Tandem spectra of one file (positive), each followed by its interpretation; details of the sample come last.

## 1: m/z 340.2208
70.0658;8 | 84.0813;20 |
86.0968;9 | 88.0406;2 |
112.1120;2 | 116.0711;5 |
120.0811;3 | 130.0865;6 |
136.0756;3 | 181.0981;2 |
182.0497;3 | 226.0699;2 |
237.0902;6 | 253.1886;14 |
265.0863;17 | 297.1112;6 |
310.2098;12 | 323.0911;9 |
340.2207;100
Likely formula C15H31N3O4 ([M+Na]+, ion C15H31N3NaO4+). Another ion of the same compound would help confirm this. Eluted at 185 s.
Peak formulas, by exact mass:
m/z 70.0658 C4H8N+
m/z 84.0813 C5H10N+
m/z 86.0968 C5H12N+
m/z 112.1120 C7H14N+
m/z 116.0711 C5H10NO2+
m/z 120.0811 C8H10N+
m/z 130.0865 C6H12NO2+
m/z 136.0756 C8H10NO+
m/z 253.1886 C12H26N2NaO2+ (loss of C3H5NO2)
m/z 310.2098 C14H29N3NaO3+ (loss of CH2O)
m/z 340.2207 precursor

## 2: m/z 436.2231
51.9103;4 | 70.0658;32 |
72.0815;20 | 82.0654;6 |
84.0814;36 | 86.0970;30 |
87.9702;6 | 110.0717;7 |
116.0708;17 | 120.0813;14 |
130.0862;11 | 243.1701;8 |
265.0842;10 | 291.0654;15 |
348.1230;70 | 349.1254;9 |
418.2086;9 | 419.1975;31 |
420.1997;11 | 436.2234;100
Likely formula C25H29N3O4 ([M+H]+, ion C25H30N3O4+). Eluted at 184 s.
Structure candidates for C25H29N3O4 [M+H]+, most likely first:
Cadabicine, O=C1C=Cc2ccc(O)c(c2)Oc2ccc(cc2)C=CC(=O)NCCCNCCCCN1 22%
O=C1C=Cc2ccc(cc2)Oc2cc(ccc2O)C=CC(=O)NCCCNCCCCN1 (in silico) 6%
not listed 72%
Peak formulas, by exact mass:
m/z 70.0658 C4H8N+
m/z 72.0815 C4H10N+
m/z 82.0654 C5H8N+
m/z 84.0814 C5H10N+
m/z 86.0970 C5H12N+
m/z 110.0717 C5H8N3+
m/z 116.0708 C5H10NO2+
m/z 120.0813 C8H10N+
m/z 130.0862 C6H12NO2+
m/z 243.1701 C12H23N2O3+
m/z 265.0842 C15H11N3O2+•
m/z 291.0654 C18H11O4+
m/z 348.1230 C21H18NO4+ (loss of C4H12N2)
m/z 419.1975 C25H27N2O4+ (loss of NH3)
m/z 436.2234 precursor

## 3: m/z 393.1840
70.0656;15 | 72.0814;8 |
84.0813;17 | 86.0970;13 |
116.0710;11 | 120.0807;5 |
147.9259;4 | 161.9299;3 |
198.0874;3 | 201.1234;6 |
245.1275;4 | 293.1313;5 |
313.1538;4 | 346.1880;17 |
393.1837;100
Tentative formulas, best first: C20H29N2O4S+, score 0.66. Top candidate: [M+H]+ of C20H28N2O4S. If C20H29N2O4S+: fragments: 313.1538 C18H21N2O3+, 293.1313 C15H21N2O2S+, 201.1234 C9H17N2O3+, 120.0807 C8H10N+, 116.0710 C5H10NO2+, 86.0970 C5H12N+, 84.0813 C5H10N+, 72.0814 C4H10N+, 70.0656 C4H8N+. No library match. Eluted at 186 s.

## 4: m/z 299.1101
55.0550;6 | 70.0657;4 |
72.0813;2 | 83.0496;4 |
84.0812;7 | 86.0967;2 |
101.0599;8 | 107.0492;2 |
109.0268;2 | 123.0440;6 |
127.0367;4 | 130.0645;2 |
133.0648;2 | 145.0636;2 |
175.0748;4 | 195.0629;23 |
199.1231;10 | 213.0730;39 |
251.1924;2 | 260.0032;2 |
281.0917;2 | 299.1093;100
Low-mass fragments fit 107.0492 C7H7O+, 101.0599 C5H9O2+, 86.0967 C5H12N+, 84.0812 C5H10N+, 83.0496 C5H7O+, 70.0657 C4H8N+, 55.0550 C4H7+. Possible markers: 84.0812 (lysine or pipecolate immonium). No confident formula. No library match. Eluted at 188 s.

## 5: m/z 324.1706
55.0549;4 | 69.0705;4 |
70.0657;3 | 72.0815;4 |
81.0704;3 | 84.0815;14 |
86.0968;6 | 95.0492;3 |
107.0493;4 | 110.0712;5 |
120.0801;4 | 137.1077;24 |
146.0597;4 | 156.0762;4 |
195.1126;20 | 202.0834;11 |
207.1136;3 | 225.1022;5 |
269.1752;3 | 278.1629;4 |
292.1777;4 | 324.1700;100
Likely formula C19H21N3O2 ([M+H]+, ion C19H22N3O2+). A better scan would help confirm this. Eluted at 192 s.
Peak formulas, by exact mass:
m/z 55.0549 C4H7+
m/z 69.0705 C5H9+
m/z 70.0657 C4H8N+
m/z 72.0815 C4H10N+
m/z 81.0704 C6H9+
m/z 84.0815 C5H10N+
m/z 86.0968 C5H12N+
m/z 95.0492 C6H7O+
m/z 107.0493 C7H7O+
m/z 110.0712 C5H8N3+
m/z 120.0801 C8H10N+
m/z 137.1077 C8H13N2+
m/z 146.0597 C9H8NO+
m/z 156.0762 C6H10N3O2+
m/z 195.1126 C10H15N2O2+
m/z 207.1136 C11H15N2O2+
m/z 225.1022 C14H13N2O+ (loss of C5H9NO)
m/z 324.1700 precursor

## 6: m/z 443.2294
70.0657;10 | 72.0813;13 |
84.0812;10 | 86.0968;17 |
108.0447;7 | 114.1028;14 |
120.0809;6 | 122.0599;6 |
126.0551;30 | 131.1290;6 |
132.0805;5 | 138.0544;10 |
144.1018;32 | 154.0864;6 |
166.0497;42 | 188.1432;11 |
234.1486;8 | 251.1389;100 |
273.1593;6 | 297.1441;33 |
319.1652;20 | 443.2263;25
Likely formula C23H30N4O5 ([M+H]+, ion C23H31N4O5+). A better scan would help confirm this. Eluted at 188 s.
Peak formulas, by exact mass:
m/z 70.0657 C4H8N+
m/z 72.0813 C4H10N+
m/z 84.0812 C5H10N+
m/z 86.0968 C5H12N+
m/z 108.0447 C6H6NO+
m/z 114.1028 C5H12N3+
m/z 120.0809 C8H10N+
m/z 122.0599 C7H8NO+
m/z 126.0551 C6H8NO2+
m/z 131.1290 C5H15N4+
m/z 132.0805 C9H10N+
m/z 138.0544 C7H8NO2+
m/z 144.1018 C7H14NO2+
m/z 154.0864 C8H12NO2+
m/z 166.0497 C8H8NO3+
m/z 188.1432 C13H18N+
m/z 234.1486 C14H20NO2+
m/z 251.1389 C13H19N2O3+
m/z 273.1593 C16H21N2O2+
m/z 297.1441 C14H21N2O5+
m/z 319.1652 C17H23N2O4+
m/z 443.2263 precursor

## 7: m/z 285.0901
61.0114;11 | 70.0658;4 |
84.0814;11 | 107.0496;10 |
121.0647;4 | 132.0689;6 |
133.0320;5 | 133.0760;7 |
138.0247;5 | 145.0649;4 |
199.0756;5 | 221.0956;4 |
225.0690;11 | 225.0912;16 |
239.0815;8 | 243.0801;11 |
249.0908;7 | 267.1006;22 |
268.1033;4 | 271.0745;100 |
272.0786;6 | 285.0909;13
Losses from the precursor: C2H2O to 243.0801, C2H4O2 to 225.0690. Tentative formulas, best first: C12H17N2O4S+, score 0.68; C15H14ClN4+, score 0.32. Top candidate: [M+H]+ of C12H16N2O4S. If C12H17N2O4S+: fragment formulas: 271.0745 C11H15N2O4S+, 243.0801 C10H15N2O3S+, 225.0690 C10H13N2O2S+, 145.0649 C10H9O+, 133.0760 C8H9N2+, 133.0320 C5H9O2S+, 121.0647 C8H9O+, 107.0496 C7H7O+, 84.0814 C5H10N+, 70.0658 C4H8N+, 61.0114 C2H5S+. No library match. Eluted at 191 s.

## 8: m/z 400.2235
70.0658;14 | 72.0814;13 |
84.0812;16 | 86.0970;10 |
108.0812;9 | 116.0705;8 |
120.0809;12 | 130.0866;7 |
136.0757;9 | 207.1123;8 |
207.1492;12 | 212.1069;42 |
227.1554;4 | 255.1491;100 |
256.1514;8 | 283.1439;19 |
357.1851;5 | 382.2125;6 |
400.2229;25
Tentative formulas, best first: C22H30N3O4+, score 0.57. Top candidate: [M+H]+ of C22H29N3O4. If C22H30N3O4+: assigned ions: 382.2125 C22H28N3O3+, 283.1439 C17H19N2O2+, 255.1491 C16H19N2O+, 227.1554 C15H19N2+, 212.1069 C14H14NO+, 207.1492 C12H19N2O+, 207.1123 C11H15N2O2+, 136.0757 C8H10NO+, 130.0866 C6H12NO2+, 120.0809 C8H10N+, 116.0705 C5H10NO2+, 108.0812 C7H10N+, 86.0970 C5H12N+, 84.0812 C5H10N+, 72.0814 C4H10N+, 70.0658 C4H8N+. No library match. Eluted at 189 s.

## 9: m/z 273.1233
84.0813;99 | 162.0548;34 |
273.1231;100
Best ion formula, uncertain: C15H17N2O3+. Eluted at 183 s.
Peak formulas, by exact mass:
m/z 84.0813 C5H10N+
m/z 162.0548 C9H8NO2+
m/z 273.1231 precursor

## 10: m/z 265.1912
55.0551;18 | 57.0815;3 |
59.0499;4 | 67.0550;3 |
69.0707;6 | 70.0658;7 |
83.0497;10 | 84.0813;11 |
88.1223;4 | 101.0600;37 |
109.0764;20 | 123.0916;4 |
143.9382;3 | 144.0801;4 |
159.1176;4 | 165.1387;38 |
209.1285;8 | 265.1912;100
Best ion formula, uncertain: C15H25N2O2+. Eluted at 186 s.
Peak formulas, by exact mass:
m/z 55.0551 C4H7+
m/z 59.0499 C3H7O+
m/z 67.0550 C5H7+
m/z 69.0707 C5H9+
m/z 70.0658 C4H8N+
m/z 83.0497 C5H7O+
m/z 84.0813 C5H10N+
m/z 101.0600 C5H9O2+
m/z 109.0764 C6H9N2+
m/z 123.0916 C7H11N2+
m/z 144.0801 C10H10N+
m/z 159.1176 C12H15+
m/z 165.1387 C10H17N2+
m/z 209.1285 C11H17N2O2+ (loss of C4H8)
m/z 265.1912 precursor

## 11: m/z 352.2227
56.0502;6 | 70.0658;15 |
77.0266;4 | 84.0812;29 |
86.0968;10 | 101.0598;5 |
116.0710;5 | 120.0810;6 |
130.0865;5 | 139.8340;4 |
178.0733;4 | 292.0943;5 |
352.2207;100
Tentative formulas, best first: C18H30N3O4+, score 0.84. Top candidate: [M+H]+ of C18H29N3O4. If C18H30N3O4+: fragment formulas: 130.0865 C6H12NO2+, 120.0810 C8H10N+, 116.0710 C5H10NO2+, 101.0598 C5H9O2+, 86.0968 C5H12N+, 84.0812 C5H10N+, 70.0658 C4H8N+, 56.0502 C3H6N+. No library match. Eluted at 186 s.

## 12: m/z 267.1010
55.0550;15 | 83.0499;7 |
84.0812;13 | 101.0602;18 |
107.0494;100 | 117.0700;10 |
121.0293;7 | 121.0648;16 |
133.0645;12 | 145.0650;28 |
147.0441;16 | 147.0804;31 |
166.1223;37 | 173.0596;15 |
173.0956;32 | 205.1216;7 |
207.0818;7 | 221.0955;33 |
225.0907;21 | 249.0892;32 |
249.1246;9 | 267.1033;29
Losses from the precursor: C2H2O to 225.0907, CH2O2 to 221.0955. Low-mass fragments fit 121.0648 C8H9O+, 117.0700 C9H9+, 107.0494 C7H7O+, 101.0602 C5H9O2+, 84.0812 C5H10N+, 83.0499 C5H7O+, 55.0550 C4H7+. No confident formula. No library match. Eluted at 192 s.

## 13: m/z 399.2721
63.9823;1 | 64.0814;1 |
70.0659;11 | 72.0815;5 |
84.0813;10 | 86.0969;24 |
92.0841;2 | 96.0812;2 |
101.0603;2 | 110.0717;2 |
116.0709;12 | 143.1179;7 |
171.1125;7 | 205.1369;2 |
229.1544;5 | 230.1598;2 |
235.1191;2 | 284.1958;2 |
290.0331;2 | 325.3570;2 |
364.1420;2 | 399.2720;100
Low-mass fragments fit 143.1179 C7H15N2O+, 116.0709 C5H10NO2+, 101.0603 C5H9O2+, 96.0812 C6H10N+, 86.0969 C5H12N+, 84.0813 C5H10N+, 72.0815 C4H10N+, 70.0659 C4H8N+. Possible markers: 86.0969 (leucine or isoleucine immonium), 84.0813 (lysine or pipecolate immonium), 70.0659 (proline immonium). No confident formula. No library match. Eluted at 183 s.

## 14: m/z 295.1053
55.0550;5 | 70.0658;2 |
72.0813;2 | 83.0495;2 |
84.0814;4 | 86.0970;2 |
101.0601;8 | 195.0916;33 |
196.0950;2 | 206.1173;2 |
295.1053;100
Likely formula C15H16N2O3 ([M+Na]+, ion C15H16N2NaO3+). Another ion of the same compound would help confirm this. Eluted at 183 s.
Peak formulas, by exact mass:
m/z 55.0550 C4H7+
m/z 70.0658 C4H8N+
m/z 72.0813 C4H10N+
m/z 83.0495 C5H7O+
m/z 84.0814 C5H10N+
m/z 86.0970 C5H12N+
m/z 101.0601 C5H9O2+
m/z 195.0916 C13H11N2+
m/z 295.1053 precursor

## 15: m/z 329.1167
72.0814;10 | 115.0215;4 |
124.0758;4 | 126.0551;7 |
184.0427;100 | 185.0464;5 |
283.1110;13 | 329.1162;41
Best ion formula, uncertain: C14H21N2O5S+. Eluted at 184 s.
Peak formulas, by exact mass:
m/z 72.0814 C4H10N+
m/z 115.0215 C5H7OS+
m/z 124.0758 C7H10NO+
m/z 126.0551 C6H8NO2+
m/z 184.0427 C8H10NO2S+
m/z 283.1110 C13H19N2O3S+ (loss of CH2O2)
m/z 329.1162 precursor

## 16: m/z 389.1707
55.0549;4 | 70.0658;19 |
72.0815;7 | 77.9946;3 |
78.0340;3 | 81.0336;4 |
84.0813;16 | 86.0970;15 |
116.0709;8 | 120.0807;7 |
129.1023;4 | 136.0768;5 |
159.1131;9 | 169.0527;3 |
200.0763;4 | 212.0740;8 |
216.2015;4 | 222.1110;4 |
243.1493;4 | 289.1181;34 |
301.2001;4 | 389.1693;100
Likely formula C20H24N2O6 ([M+H]+, ion C20H25N2O6+). A better scan would help confirm this. Eluted at 184 s.
Peak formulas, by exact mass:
m/z 55.0549 C4H7+
m/z 70.0658 C4H8N+
m/z 72.0815 C4H10N+
m/z 78.0340 C5H4N+
m/z 81.0336 C5H5O+
m/z 84.0813 C5H10N+
m/z 86.0970 C5H12N+
m/z 116.0709 C5H10NO2+
m/z 120.0807 C8H10N+
m/z 129.1023 C6H13N2O+
m/z 136.0768 C8H10NO+
m/z 159.1131 C7H15N2O2+
m/z 243.1493 C15H19N2O+
m/z 289.1181 C15H17N2O4+
m/z 389.1693 precursor

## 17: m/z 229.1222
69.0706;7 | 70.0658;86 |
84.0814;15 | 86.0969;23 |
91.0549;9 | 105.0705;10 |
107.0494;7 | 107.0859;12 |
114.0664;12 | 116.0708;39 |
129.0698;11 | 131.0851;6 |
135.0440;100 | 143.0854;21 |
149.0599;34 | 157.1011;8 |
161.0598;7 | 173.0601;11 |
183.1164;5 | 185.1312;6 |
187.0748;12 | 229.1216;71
Losses from the precursor: C3H6 to 187.0748, C4H8 to 173.0601. Low-mass fragments fit 157.1011 C12H13+, 143.0854 C11H11+, 131.0851 C10H11+, 129.0698 C10H9+, 107.0859 C8H11+, 107.0494 C7H7O+, 105.0705 C8H9+, 91.0549 C7H7+, 86.0969 C5H12N+, 84.0814 C5H10N+, 70.0658 C4H8N+, 69.0706 C5H9+. Possible markers: 86.0969 (leucine or isoleucine immonium), 70.0658 (proline immonium). No confident formula. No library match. Eluted at 182 s.

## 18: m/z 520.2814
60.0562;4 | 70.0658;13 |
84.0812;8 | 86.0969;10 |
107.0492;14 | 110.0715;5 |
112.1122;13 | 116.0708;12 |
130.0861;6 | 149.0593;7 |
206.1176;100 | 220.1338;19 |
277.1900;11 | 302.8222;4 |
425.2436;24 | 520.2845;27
Best ion formula, uncertain: C22H42N5O7S+. A better scan would help confirm this. Eluted at 184 s.
Peak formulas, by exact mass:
m/z 70.0658 C4H8N+
m/z 84.0812 C5H10N+
m/z 86.0969 C5H12N+
m/z 107.0492 C7H7O+
m/z 110.0715 C5H8N3+
m/z 112.1122 C7H14N+
m/z 116.0708 C5H10NO2+
m/z 130.0861 C6H12NO2+
m/z 149.0593 C9H9O2+
m/z 206.1176 C12H16NO2+
m/z 220.1338 C13H18NO2+
m/z 425.2436 C17H37N4O6S+ (loss of C5H5NO)
m/z 520.2845 precursor

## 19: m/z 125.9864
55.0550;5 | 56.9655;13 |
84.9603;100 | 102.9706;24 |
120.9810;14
Reads as calcium adduct ion (CaC3H4NO2+). Eluted at 187 s.

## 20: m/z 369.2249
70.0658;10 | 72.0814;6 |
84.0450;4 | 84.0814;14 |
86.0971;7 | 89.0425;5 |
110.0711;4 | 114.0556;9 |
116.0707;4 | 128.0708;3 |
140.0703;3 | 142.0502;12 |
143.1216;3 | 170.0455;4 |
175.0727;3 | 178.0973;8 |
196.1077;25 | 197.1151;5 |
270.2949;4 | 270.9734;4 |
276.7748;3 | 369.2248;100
Low-mass fragments fit 142.0502 C6H8NO3+, 128.0708 C6H10NO2+, 116.0707 C5H10NO2+, 114.0556 C5H8NO2+, 110.0711 C5H8N3+, 86.0971 C5H12N+, 84.0814 C5H10N+, 84.0450 C4H6NO+, 72.0814 C4H10N+, 70.0658 C4H8N+. Possible markers: 86.0971 (leucine or isoleucine immonium), 84.0814 (lysine or pipecolate immonium), 84.0450 (glutamate or glutamine fragment). No confident formula. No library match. Eluted at 186 s.

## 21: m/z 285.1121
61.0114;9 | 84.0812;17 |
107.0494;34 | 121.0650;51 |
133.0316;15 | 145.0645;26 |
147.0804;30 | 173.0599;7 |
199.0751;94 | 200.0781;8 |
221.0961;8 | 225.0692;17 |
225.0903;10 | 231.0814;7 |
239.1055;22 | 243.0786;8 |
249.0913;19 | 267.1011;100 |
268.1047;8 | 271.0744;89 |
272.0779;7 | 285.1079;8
Losses from the precursor: H2O to 267.1011, 2 H2O to 249.0913. Low-mass fragments fit 121.0650 C8H9O+, 107.0494 C7H7O+, 84.0812 C5H10N+. Possible markers: 84.0812 (lysine or pipecolate immonium). No confident formula. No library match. Eluted at 189 s.

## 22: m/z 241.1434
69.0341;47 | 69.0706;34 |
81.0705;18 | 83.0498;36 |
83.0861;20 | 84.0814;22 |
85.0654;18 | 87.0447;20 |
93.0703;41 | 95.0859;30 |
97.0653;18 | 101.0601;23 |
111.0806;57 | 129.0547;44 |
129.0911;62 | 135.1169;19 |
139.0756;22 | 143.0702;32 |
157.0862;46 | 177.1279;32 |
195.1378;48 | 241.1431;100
Losses from the precursor: CH2O2 to 195.1378, CH2O2 + H2O to 177.1279, C6H10O4 to 95.0859. Low-mass fragments fit 157.0862 C8H13O3+, 135.1169 C10H15+, 129.0911 C7H13O2+, 129.0547 C6H9O3+, 111.0806 C7H11O+, 101.0601 C5H9O2+, 97.0653 C6H9O+, 95.0859 C7H11+, 93.0703 C7H9+, 87.0447 C4H7O2+, 85.0654 C5H9O+, 84.0814 C5H10N+, 83.0861 C6H11+, 83.0498 C5H7O+, 81.0705 C6H9+, 69.0706 C5H9+, 69.0341 C4H5O+. Possible markers: 84.0814 (lysine or pipecolate immonium). No confident formula. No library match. Eluted at 187 s.

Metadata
Organism or sample type: Rattus norvegicus
Acquired on: Q Exactive
Study design: Male Sprague Dawley rats were fed a control diet or a prebiotic diet (galactooligosaccharides and polydextrose) and fecal and plasma metabolomes were profiled by untargeted LC-MS/MS. Some animals were also subjected to sleep deprivation or social defeat stress. Samples were taken over several time points, alongside environmental samples, blanks and standards.
Treatment: control diet
Method: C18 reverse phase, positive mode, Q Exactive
Time: time point 1
Strain: Sprague Dawley
Material: feces
Extract: methanol-water methanol-water (1:1)
Latitude and longitude as deposited: 42.06 N, 87.67 W
Title: ONR Primary - Stool and Plasma
Tags: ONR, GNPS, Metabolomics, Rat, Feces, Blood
